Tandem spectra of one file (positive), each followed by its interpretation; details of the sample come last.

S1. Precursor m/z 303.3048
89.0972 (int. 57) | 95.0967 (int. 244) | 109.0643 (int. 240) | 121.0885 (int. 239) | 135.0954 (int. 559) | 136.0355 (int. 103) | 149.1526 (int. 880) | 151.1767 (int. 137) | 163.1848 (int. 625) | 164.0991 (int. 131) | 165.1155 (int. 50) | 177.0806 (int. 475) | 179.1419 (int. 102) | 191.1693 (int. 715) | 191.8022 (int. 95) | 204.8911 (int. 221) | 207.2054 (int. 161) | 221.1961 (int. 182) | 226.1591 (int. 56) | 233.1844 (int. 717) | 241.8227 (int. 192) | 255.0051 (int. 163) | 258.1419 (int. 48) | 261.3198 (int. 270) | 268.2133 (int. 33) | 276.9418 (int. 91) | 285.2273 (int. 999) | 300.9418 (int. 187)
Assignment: The ion is C22H39+. A better scan would help confirm this. Some main peaks are unassigned, so the spectrum may be mixed. Elutes at 2079 s.

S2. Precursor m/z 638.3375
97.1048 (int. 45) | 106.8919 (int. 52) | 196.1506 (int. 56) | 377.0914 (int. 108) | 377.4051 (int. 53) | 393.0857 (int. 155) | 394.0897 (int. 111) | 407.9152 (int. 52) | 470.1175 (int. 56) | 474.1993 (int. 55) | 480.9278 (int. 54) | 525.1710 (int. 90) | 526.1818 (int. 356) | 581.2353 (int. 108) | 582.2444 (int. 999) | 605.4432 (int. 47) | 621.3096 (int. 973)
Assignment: Best ion formula, uncertain: C33H54NO7P2+. Another ion of the same compound would help confirm this. Elutes at 1983 s.

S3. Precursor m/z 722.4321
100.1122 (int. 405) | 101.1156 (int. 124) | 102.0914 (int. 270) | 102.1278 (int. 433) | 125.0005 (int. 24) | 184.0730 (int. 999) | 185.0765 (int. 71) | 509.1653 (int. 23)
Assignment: Low-mass fragments fit 102.1278 C6H16N+, 102.0914 C5H12NO+, 100.1122 C6H14N+. No confident formula. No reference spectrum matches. Elutes at 2012 s.

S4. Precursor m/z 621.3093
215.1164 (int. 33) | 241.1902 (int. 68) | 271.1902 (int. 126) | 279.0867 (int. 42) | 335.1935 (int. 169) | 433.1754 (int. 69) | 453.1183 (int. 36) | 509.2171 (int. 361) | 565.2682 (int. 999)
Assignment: The ion is C33H51O7P2+. A better scan would help confirm this. Elutes at 2039 s.

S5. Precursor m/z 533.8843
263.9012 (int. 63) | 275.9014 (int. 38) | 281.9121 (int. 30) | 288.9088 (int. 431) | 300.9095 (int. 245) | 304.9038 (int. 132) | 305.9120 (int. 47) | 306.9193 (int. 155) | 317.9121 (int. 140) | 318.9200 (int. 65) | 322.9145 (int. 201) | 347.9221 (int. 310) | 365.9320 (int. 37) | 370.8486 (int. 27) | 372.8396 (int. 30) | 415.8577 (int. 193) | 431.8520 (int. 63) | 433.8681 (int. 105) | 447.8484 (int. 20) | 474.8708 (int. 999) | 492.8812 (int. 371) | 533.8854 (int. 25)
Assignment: Likely inorganic or metal-containing ion. Confidence 0.80. Elutes at 2044 s.

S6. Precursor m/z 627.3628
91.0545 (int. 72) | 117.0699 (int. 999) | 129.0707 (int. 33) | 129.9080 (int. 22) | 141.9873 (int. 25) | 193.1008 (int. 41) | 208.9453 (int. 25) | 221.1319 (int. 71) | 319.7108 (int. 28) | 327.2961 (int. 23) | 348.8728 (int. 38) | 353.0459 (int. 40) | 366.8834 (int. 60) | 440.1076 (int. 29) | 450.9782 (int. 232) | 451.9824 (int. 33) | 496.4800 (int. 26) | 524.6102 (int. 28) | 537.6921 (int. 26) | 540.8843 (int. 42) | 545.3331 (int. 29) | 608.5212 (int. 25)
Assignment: Low-mass fragments fit 117.0699 C9H9+, 91.0545 C7H7+. No confident formula. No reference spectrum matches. Elutes at 2093 s.

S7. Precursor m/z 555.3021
387.1144 (int. 142) [C24H20O3P+ (C12H24 lost)] | 443.1771 (int. 999) [C28H28O3P+ (C8H16 lost)] | 499.2397 (int. 450) [C32H36O3P+ (C4H8 lost)] | 555.3036 (int. 21) [C36H44O3P+ (precursor)]
Assignment: Ion C36H44O3P+, likely [M+H]+ of C36H43O3P; structure open. Class: Benzene and substituted derivatives. Confidence 0.86. Elutes at 2079 s.

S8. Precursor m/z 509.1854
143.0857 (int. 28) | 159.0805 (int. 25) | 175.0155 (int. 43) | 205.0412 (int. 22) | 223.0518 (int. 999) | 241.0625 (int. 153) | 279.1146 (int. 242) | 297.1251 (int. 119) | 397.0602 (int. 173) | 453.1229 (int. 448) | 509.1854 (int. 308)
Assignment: Likely metal adduct ion. Confidence 0.66. Elutes at 1995 s.

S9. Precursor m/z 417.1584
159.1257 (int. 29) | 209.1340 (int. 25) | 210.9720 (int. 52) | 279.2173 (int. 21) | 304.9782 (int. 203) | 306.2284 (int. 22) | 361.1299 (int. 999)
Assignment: Best ion formula, uncertain: C19H31O6P2+. A better scan would help confirm this. Elutes at 2020 s.

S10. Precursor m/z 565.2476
104.1067 (int. 29) | 147.1163 (int. 20) | 159.0805 (int. 116) [C11H11O+] | 175.0155 (int. 47) [C6H8O4P+] | 193.0406 (int. 79) | 205.0404 (int. 22) | 213.1629 (int. 84) [C16H21+] | 215.1425 (int. 320) [C15H19O+] | 223.0514 (int. 807) [C11H12O3P+] | 231.0772 (int. 26) | 241.0616 (int. 95) [C11H14O4P+] | 243.1743 (int. 67) [C17H23O+] | 267.1144 (int. 24) | 271.2051 (int. 404) [C19H27O+] | 279.1141 (int. 650) [C15H20O3P+] | 281.1272 (int. 29) | 297.1245 (int. 80) [C15H22O4P+] | 321.0316 (int. 31) | 335.1766 (int. 177) [C19H28O3P+] | 377.0914 (int. 130) [C15H23O7P2+ (C14H20 lost)] | 397.0598 (int. 105) [C17H19O7P2+ (C12H24 lost)] | 453.1224 (int. 628) [C21H27O7P2+ (C8H16 lost)] | 509.1847 (int. 999) [C25H35O7P2+ (C4H8 lost)] | 565.2465 (int. 342) [C29H43O7P2+ (precursor)]
Assignment: Best ion formula, uncertain: C29H43O7P2+. Confidence 0.58. Elutes at 1996 s.

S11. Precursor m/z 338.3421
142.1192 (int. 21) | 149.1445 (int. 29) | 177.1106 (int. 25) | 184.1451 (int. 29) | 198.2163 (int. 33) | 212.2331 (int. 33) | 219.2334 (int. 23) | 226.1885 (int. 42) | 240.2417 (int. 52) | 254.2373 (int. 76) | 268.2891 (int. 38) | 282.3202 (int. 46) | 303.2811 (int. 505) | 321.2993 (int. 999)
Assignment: The ion is C22H44NO+. A better scan would help confirm this. Some main peaks are unassigned, so the spectrum may be mixed. Elutes at 2114 s.

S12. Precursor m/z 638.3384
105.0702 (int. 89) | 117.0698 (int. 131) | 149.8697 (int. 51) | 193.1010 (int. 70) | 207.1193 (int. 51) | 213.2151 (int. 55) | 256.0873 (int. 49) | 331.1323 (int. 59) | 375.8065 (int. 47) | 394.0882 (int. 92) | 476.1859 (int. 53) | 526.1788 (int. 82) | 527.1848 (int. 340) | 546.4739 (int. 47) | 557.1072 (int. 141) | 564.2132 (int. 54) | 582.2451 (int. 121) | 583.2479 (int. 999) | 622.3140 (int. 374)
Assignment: Low-mass fragments fit 117.0698 C9H9+, 105.0702 C8H9+. No confident formula. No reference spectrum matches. Elutes at 1979 s.

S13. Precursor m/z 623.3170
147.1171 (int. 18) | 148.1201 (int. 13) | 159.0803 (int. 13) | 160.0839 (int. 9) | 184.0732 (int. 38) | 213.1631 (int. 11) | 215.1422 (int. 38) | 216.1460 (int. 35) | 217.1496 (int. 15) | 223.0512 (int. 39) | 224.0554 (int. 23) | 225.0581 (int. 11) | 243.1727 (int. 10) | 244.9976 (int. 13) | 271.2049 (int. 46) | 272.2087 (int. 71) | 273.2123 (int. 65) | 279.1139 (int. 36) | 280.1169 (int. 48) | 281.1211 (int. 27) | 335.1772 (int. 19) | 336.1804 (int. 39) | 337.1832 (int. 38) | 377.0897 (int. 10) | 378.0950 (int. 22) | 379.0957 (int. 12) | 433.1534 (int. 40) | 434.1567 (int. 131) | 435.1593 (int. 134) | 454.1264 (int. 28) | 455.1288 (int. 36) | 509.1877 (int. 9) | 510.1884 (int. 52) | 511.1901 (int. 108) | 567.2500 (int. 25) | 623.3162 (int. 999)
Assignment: Best ion formula, uncertain: C33H51O7P2+. What was isolated is the M+2 isotope of that ion. Elutes at 2114 s.

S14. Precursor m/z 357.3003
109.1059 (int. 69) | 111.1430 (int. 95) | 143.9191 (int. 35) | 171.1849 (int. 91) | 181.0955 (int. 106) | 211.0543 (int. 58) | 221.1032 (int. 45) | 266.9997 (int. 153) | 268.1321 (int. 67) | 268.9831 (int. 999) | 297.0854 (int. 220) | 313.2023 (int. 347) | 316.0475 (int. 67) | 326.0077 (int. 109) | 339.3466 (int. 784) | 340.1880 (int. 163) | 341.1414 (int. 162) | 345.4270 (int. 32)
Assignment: Best ion formula, uncertain: C21H41O4+. A better scan would help confirm this. Elutes at 2102 s.

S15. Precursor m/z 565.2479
104.1069 (int. 374) | 147.1169 (int. 24) | 159.0800 (int. 121) [C11H11O+] | 175.0160 (int. 23) | 184.0728 (int. 76) | 193.0408 (int. 81) | 197.1331 (int. 29) | 201.1481 (int. 50) [C11H21O3+] | 205.0414 (int. 24) | 213.1633 (int. 114) [C16H21+] | 215.1426 (int. 402) [C15H19O+] | 223.0513 (int. 812) [C11H12O3P+] | 231.0789 (int. 27) | 241.0626 (int. 109) [C11H14O4P+] | 241.1939 (int. 30) | 243.1741 (int. 113) [C17H23O+] | 271.2052 (int. 507) [C19H27O+] | 279.1142 (int. 679) [C15H20O3P+] | 297.1252 (int. 84) [C15H22O4P+] | 335.1768 (int. 247) [C19H28O3P+] | 377.0907 (int. 130) [C15H23O7P2+ (C14H20 lost)] | 397.0600 (int. 141) [C17H19O7P2+ (C12H24 lost)] | 424.3860 (int. 224) | 453.1227 (int. 611) [C21H27O7P2+ (C8H16 lost)] | 509.1846 (int. 999) [C25H35O7P2+ (C4H8 lost)] | 565.2471 (int. 385) [C29H43O7P2+ (precursor)]
Assignment: Best ion formula, uncertain: C29H43O7P2+. Confidence 0.58. Elutes at 2056 s.

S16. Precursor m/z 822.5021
184.0729 (int. 61) [C10H11NNaO+] | 219.1741 (int. 71) [C15H23O+] | 343.1629 (int. 9) | 386.1680 (int. 393) [C18H25N3NaO5+] | 604.3349 (int. 390) [C33H47N3NaO6+] | 639.4962 (int. 14) | 822.5010 (int. 999) [C48H69N3NaO7+ (precursor)]
Assignment: Best ion formula, uncertain: C48H69N3NaO7+. Class: Benzene and substituted derivatives. Confidence 0.66. Elutes at 2062 s.
Candidates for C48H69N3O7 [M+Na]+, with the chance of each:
- 6% CC(C)(C)c1cc(Cn2c(=O)n(Cc3cc(C(C)(C)C)c(O)c(C(C)(C)C)c3)c(=O)n(Cc3cc(C(C)(C)C)c(O)c(C(C)(C)CO)c3)c2=O)cc(C(C)(C)C)c1O (in silico)
- 5% CC(C)(C)c1cc(Cn2c(=O)n(Cc3cc(C(C)(C)C)c(O)c(C(C)(C)C)c3)c(=O)n(Cc3cc(C(C)(C)C)c(O)c(C(C)(C)C)c3O)c2=O)cc(C(C)(C)C)c1O (in silico)
- 4% CC(C)(C)c1cc(Cn2c(=O)n(Cc3cc(C(C)(C)C)c(O)c(C(C)(C)C)c3)c(=O)n(C(O)c3cc(C(C)(C)C)c(O)c(C(C)(C)C)c3)c2=O)cc(C(C)(C)C)c1O (in silico)
- 85% something else

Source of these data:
Organism or sample type: Homo sapiens
Acquired on: LTQ Orbitrap Velos
Study design: Human Calu-3 lung cells were infected with pandemic H1N1 influenza virus (Cal04) or mock-infected, and lipids were profiled over a time course. Five biological replicates per condition and time point were collected.
Treatment: mock infection
Material: cultured lung cells, lipid extract
Method: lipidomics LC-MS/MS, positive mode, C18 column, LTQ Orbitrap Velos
Time: 48 h
Strain: Calu-3
Extract: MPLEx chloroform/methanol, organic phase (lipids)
Project: Human Calu-3 cell lipidome response to H1N1
